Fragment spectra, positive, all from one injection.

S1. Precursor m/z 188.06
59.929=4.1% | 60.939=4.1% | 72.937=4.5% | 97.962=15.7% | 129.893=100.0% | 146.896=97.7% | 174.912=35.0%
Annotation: Likely inorganic or metal-containing ion. Retention time: 7.6 min.

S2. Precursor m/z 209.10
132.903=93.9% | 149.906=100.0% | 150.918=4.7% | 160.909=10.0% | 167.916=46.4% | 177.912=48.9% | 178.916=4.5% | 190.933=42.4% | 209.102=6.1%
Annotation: Likely inorganic or metal-containing ion. Retention time: 7.6 min.

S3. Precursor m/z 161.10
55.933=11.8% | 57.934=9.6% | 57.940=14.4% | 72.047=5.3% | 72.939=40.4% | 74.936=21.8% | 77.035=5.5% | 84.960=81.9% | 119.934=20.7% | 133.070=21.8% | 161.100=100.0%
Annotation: Likely inorganic or metal-containing ion. Retention time: 7.7 min.

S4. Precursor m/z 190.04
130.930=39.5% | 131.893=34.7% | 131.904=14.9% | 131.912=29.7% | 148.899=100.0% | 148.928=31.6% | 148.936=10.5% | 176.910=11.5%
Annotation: Likely inorganic or metal-containing ion. Retention time: 7.6 min.

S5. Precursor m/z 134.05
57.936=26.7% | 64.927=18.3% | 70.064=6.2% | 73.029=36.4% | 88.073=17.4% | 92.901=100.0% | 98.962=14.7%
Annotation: Likely inorganic or metal-containing ion. This scan alone may not settle the call. Retention time: 7.7 min.

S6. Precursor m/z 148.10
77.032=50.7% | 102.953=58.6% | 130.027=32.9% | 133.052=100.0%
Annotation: Likely inorganic or metal-containing ion. This scan alone may not settle the call. Retention time: 7.7 min.

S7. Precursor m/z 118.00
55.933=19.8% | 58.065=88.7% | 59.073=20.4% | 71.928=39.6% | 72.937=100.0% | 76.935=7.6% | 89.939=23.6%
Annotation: Likely inorganic or metal-containing ion. Retention time: 7.7 min.

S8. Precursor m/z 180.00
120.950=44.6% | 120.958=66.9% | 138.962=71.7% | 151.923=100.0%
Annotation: Likely inorganic or metal-containing ion. This scan alone may not settle the call. Retention time: 7.7 min.

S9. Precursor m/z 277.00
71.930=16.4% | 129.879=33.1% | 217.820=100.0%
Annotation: Likely inorganic or metal-containing ion. This scan alone may not settle the call. Retention time: 7.7 min.

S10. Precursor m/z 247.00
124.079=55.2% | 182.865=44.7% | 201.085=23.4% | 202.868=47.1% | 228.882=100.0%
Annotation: Likely inorganic or metal-containing ion. This scan alone may not settle the call. Retention time: 7.7 min.

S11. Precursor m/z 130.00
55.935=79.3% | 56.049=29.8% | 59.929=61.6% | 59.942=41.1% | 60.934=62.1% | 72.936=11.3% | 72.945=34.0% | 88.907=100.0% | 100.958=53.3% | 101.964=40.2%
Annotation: Likely inorganic or metal-containing ion. Retention time: 7.7 min.

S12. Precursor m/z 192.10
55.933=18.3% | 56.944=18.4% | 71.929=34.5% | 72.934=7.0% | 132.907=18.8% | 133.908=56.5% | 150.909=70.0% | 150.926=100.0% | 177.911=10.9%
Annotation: Likely inorganic or metal-containing ion. This scan alone may not settle the call. Retention time: 7.7 min.

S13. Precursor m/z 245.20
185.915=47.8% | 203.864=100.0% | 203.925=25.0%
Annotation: Likely inorganic or metal-containing ion. This scan alone may not settle the call. Retention time: 7.6 min.

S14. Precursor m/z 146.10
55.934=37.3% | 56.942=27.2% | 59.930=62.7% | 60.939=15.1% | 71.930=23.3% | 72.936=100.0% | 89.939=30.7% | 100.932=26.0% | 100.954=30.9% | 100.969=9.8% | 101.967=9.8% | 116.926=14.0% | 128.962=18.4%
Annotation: Likely inorganic or metal-containing ion. Retention time: 7.7 min.

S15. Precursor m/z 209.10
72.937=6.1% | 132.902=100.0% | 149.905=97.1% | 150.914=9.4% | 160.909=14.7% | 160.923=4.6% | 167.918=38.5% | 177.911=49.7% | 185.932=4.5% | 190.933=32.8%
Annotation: Likely inorganic or metal-containing ion. The spectrum may be mixed. Retention time: 7.7 min.

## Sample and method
Instrument: ABI Sciex 5600 TripleTOF
Run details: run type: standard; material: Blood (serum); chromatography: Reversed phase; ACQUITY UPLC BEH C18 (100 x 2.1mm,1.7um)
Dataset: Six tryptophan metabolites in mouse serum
